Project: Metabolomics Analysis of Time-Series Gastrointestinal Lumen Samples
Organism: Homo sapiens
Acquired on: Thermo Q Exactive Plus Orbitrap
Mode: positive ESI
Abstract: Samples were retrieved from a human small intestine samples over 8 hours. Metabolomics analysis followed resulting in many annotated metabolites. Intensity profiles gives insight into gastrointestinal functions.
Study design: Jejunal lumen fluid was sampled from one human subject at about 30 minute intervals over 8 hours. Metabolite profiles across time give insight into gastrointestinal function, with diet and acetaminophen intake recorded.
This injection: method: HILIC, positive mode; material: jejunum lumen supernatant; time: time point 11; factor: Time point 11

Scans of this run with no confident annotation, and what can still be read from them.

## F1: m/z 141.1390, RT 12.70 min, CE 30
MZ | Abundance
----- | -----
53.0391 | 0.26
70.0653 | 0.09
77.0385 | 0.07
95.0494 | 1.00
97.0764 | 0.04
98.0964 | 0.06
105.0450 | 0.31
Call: C8H17N2+; most likely C8H16N2 as [M+H]+. No structure assigned. Much of the strong signal is not assigned to this ion. The spectrum may be mixed.

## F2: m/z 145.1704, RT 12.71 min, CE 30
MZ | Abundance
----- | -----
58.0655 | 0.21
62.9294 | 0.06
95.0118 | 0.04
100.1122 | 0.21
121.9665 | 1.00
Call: Ion formula probably C8H21N2+. Much of the strong signal is not assigned to this ion. The spectrum may be mixed.

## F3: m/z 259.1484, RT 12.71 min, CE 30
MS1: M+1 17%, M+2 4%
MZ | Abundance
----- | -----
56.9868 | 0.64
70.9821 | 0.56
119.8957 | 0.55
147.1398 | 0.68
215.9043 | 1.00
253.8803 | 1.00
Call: Reads as inorganic or metal-containing ion. A better scan would help confirm this. Estimated probability 0.78.

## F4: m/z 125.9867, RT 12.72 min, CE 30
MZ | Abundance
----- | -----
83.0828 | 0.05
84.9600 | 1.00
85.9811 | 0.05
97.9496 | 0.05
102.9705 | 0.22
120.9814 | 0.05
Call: Probably not a sample metabolite as such: calcium adduct ion, CaC3H4NO2+. Estimated probability 0.65.

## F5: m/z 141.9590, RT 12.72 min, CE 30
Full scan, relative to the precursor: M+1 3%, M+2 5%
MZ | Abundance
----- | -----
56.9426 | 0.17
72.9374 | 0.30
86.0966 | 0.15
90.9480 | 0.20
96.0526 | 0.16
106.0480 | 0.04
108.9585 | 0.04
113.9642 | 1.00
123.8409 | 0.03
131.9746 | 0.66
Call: Reads as inorganic or metal-containing ion. Estimated probability 0.80.

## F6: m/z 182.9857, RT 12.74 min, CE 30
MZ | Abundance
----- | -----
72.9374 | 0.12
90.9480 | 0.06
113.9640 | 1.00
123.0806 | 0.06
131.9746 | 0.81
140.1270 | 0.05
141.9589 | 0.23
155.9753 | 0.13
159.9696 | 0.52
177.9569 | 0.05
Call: Reads as inorganic or metal-containing ion. Estimated probability 0.80.

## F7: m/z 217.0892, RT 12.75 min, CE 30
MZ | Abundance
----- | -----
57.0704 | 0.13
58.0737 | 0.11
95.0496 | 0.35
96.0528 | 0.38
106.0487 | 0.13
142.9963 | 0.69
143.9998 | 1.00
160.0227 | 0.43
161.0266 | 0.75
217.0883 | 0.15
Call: Mass differences fit C4H8 to 161.0266. By mass alone: 95.0496 C6H7O+, 57.0704 C4H9+. No confident formula. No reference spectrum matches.

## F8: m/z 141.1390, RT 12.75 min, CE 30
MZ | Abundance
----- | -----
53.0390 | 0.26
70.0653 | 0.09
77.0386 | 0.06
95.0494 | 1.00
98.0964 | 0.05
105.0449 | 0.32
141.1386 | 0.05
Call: C8H17N2+; most likely C8H16N2 as [M+H]+. No structure assigned. Much of the strong signal is not assigned to this ion. The spectrum may be mixed.

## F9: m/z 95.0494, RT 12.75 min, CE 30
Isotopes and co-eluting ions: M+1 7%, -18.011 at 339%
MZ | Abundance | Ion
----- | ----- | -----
53.0391 | 0.06 | C4H5+ (C2H2O lost)
67.0544 | 0.04 | C5H7+ (CO lost)
95.0494 | 1.00 | C6H7O+ precursor
Call: C6H7O+; most likely C6H6O as [M+H]+. No structure assigned. Estimated probability 0.86.
Candidates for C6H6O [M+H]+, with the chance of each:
  Phenol, Oc1ccccc1 0.41
  bicyclo[2.2.0]hex-5-en-2-one, O=C1CC2C=CC12 0.04
  not listed 0.55

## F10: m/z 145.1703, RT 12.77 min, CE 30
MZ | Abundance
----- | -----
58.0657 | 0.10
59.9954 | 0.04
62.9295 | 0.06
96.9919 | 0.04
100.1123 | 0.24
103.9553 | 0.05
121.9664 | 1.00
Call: Ion formula probably C8H21N2+. Much of the strong signal is not assigned to this ion. The spectrum may be mixed.

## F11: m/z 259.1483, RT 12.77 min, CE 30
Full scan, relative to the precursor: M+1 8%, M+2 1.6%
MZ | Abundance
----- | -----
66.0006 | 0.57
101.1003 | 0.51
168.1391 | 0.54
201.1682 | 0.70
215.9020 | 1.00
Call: Reads as inorganic or metal-containing ion. A better scan would help confirm this. Estimated probability 0.78.

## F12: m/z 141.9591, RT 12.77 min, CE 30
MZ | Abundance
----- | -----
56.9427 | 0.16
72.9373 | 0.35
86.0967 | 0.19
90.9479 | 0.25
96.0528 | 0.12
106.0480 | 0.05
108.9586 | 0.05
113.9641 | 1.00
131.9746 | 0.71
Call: Reads as inorganic or metal-containing ion. Estimated probability 0.80.

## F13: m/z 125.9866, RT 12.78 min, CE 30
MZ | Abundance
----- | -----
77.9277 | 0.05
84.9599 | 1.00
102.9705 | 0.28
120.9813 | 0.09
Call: Probably not a sample metabolite as such: calcium adduct ion, CaC3H4NO2+. Estimated probability 0.65.

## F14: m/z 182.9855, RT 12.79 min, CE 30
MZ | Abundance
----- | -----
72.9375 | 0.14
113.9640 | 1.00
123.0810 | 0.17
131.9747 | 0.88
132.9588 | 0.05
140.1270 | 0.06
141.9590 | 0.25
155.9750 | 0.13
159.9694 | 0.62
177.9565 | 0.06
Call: Reads as inorganic or metal-containing ion. Estimated probability 0.80.

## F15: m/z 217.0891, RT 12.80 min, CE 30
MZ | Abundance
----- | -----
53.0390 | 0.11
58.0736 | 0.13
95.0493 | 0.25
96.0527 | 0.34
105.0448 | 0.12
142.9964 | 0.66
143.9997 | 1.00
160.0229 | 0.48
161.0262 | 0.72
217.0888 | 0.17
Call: Mass differences fit C4H8 to 161.0262. By mass alone: 95.0493 C6H7O+, 53.0390 C4H5+. No confident formula. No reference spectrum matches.

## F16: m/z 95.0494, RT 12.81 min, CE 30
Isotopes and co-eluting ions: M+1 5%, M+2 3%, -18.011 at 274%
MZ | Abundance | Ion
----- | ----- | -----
53.0391 | 0.06 | C4H5+ (C2H2O lost)
67.0544 | 0.14 | C5H7+ (CO lost)
95.0494 | 1.00 | C6H7O+ precursor
Call: C6H7O+; most likely C6H6O as [M+H]+. No structure assigned. Estimated probability 0.86.
Candidates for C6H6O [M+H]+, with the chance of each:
  Phenol, Oc1ccccc1 0.41
  bicyclo[2.2.0]hex-5-en-2-one, O=C1CC2C=CC12 0.04
  not listed 0.55

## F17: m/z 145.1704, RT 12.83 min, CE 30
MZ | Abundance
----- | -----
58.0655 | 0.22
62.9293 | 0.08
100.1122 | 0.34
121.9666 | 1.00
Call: Ion formula probably C8H21N2+. Much of the strong signal is not assigned to this ion. The spectrum may be mixed.

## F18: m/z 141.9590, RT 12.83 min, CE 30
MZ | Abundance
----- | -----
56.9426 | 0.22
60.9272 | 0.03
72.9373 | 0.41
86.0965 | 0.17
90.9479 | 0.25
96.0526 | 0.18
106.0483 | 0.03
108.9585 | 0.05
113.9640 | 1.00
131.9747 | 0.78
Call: Reads as inorganic or metal-containing ion. Estimated probability 0.80.

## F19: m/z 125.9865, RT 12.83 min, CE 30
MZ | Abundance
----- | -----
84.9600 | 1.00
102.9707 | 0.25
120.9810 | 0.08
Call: Probably not a sample metabolite as such: calcium adduct ion, CaC3H4NO2+. Estimated probability 0.65.

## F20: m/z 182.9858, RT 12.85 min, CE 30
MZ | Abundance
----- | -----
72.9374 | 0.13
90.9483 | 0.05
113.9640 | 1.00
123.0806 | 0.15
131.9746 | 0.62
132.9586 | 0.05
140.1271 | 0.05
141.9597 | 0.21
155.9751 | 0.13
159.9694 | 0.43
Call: Reads as inorganic or metal-containing ion. Estimated probability 0.80.

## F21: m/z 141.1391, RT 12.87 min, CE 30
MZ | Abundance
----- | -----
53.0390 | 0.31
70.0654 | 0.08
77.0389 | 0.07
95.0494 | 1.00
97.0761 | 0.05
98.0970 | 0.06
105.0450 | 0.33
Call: C8H17N2+; most likely C8H16N2 as [M+H]+. No structure assigned. Much of the strong signal is not assigned to this ion. The spectrum may be mixed.

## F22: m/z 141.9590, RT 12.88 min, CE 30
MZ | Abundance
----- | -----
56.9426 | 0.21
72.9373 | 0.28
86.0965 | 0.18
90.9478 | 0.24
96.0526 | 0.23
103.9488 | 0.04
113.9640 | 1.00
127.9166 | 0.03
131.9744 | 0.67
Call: Reads as inorganic or metal-containing ion. Estimated probability 0.80.

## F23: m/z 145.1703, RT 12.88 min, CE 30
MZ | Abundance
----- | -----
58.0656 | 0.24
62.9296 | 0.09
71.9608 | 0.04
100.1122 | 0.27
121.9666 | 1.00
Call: Ion formula probably C8H21N2+. Much of the strong signal is not assigned to this ion. The spectrum may be mixed.

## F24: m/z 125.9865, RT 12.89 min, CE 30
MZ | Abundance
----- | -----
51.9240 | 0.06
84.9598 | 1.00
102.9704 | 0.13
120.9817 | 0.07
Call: Probably not a sample metabolite as such: calcium adduct ion, CaC3H4NO2+. Estimated probability 0.65.

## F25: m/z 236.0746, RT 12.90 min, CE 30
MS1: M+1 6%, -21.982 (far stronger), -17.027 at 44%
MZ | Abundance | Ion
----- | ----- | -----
51.8977 | 0.05 | 
97.9584 | 0.05 | 
141.0009 | 0.32 | C6H5O2S+ (C6H9N lost)
173.9171 | 0.05 | 
219.0479 | 1.00 | C12H11O2S+ (NH3 lost)
Call: Ion formula probably C12H14NO2S+. Estimated probability 0.51.

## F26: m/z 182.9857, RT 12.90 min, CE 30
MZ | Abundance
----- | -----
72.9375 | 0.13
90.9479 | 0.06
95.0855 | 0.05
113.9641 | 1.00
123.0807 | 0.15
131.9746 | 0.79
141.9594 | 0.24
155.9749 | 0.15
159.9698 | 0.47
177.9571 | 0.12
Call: Reads as inorganic or metal-containing ion. Estimated probability 0.80.

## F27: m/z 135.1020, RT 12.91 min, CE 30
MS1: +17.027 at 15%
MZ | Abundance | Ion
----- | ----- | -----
73.0651 | 1.00 | C4H9O+ (C2H6O2 lost)
76.8861 | 0.41 | 
87.0800 | 0.46 | C5H11O+ (CH4O2 lost)
127.9213 | 0.57 | 
Call: C6H15O3+; most likely C6H14O3 as [M+H]+. No structure assigned. Estimated probability 0.82.
Candidates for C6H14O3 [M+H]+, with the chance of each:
  2-(2-Ethoxyethoxy)ethanol, CCOCCOCCO 0.33
  1-methoxybutoxymethanol, CCCC(OC)OCO 0.04
  not listed 0.63

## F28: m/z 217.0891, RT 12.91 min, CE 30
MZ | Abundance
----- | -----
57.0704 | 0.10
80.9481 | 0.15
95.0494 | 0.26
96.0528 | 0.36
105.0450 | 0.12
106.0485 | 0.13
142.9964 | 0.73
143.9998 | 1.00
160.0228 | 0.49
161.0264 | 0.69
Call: Mass differences fit C4H8 to 161.0264. By mass alone: 95.0494 C6H7O+, 57.0704 C4H9+. No confident formula. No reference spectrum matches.

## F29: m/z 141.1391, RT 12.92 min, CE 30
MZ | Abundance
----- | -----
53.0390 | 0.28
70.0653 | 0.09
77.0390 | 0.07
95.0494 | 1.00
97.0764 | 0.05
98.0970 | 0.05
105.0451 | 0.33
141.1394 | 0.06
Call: C8H17N2+; most likely C8H16N2 as [M+H]+. No structure assigned. Much of the strong signal is not assigned to this ion. The spectrum may be mixed.

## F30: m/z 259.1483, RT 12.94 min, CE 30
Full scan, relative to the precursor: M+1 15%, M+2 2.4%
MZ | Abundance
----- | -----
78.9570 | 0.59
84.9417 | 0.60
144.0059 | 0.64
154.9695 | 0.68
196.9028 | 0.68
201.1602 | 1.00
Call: Reads as inorganic or metal-containing ion. A better scan would help confirm this. Estimated probability 0.78.

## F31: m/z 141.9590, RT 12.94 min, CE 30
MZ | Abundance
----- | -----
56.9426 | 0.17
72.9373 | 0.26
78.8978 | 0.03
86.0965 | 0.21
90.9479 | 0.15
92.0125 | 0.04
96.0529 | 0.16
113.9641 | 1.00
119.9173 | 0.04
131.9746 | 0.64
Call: Reads as inorganic or metal-containing ion. Estimated probability 0.80.

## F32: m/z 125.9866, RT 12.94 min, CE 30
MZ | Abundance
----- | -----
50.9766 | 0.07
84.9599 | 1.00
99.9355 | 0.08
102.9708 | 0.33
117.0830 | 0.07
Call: Reads as inorganic or metal-containing ion. Estimated probability 0.65.

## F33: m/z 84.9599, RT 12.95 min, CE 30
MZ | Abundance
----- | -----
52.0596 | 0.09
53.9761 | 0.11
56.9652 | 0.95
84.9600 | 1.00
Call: Reads as inorganic or metal-containing ion. A better scan would help confirm this. Estimated probability 0.78.

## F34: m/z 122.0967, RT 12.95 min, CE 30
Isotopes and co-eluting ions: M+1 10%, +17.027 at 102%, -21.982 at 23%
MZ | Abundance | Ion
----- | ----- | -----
79.0542 | 0.01 | C6H7+ (C2H5N lost)
81.0701 | 0.01 | C6H9+ (C2H3N lost)
122.0967 | 1.00 | C8H12N+ precursor
Call: Composition C8H12N+; not identified further. A better scan would help confirm this. Estimated probability 0.98.
